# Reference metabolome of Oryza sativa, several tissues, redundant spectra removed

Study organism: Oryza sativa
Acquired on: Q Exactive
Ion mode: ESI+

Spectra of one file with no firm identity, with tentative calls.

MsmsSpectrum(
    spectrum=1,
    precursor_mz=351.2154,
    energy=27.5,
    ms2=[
    (69.0705, 26, "C5H9+"),
    (96.0810, 36),
    (109.1012, 24, "C8H13+"),
    (114.0913, 62),
    (119.0855, 26, "C9H11+"),
    (121.1012, 24, "C9H13+"),
    (133.1012, 33, "C10H13+"),
    (149.0959, 31, "C10H13O+"),
    (159.1165, 23, "C12H15+"),
    (171.1159, 29),
    (297.1848, 28, "C20H25O2+ (loss of 3 H2O)"),
    (315.1943, 54),
    (333.2047, 100),
    (351.2150, 57, "C20H31O5+ (precursor)")
]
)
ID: Ion C20H31O5+, likely [M+H]+ of C20H30O5; structure open.
Possible structures for C20H30O5 [M+H]+ (probability): CC1C2=CC(=O)OC2(O)CC2C1C(O)CC1C(C)(CO)CCCC21C, p=18% | not listed, p=82%

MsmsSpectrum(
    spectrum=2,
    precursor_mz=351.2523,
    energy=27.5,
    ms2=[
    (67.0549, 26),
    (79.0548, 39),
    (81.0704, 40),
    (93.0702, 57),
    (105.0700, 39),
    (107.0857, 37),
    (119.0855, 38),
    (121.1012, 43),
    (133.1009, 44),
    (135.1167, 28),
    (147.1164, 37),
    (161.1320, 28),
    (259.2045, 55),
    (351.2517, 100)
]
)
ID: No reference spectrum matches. No formula scored well. Fragments with one fitting formula: 161.1320 C12H17+, 147.1164 C11H15+, 135.1167 C10H15+, 133.1009 C10H13+, 121.1012 C9H13+, 119.0855 C9H11+, 107.0857 C8H11+, 105.0700 C8H9+, 93.0702 C7H9+, 81.0704 C6H9+, 79.0548 C6H7+, 67.0549 C5H7+.

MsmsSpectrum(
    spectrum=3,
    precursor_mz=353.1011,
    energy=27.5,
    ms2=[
    (95.0858, 7),
    (234.0667, 13, "C16H10O2+•"),
    (249.0899, 14),
    (263.0701, 7, "C17H11O3+ (loss of C3H6O3)"),
    (265.0850, 16, "C17H13O3+ (loss of C3H4O3)"),
    (266.0930, 8, "C17H14O3+•"),
    (277.0843, 12),
    (292.0729, 7, "C18H12O4+•"),
    (293.0803, 11, "C18H13O4+ (loss of C2H4O2)"),
    (307.0944, 10),
    (310.0833, 8, "C18H14O5+•"),
    (321.0737, 7),
    (325.1065, 13, "C19H17O5+ (loss of CO)"),
    (353.1011, 100, "C20H17O6+ (precursor)")
]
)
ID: [M+H]+ of C20H16O6; a weak lead is Detetrahydroconidendrin, COc1cc(-c2c3c(cc4cc(OC)c(O)cc24)C(=O)OC3)ccc1O or something close to it.
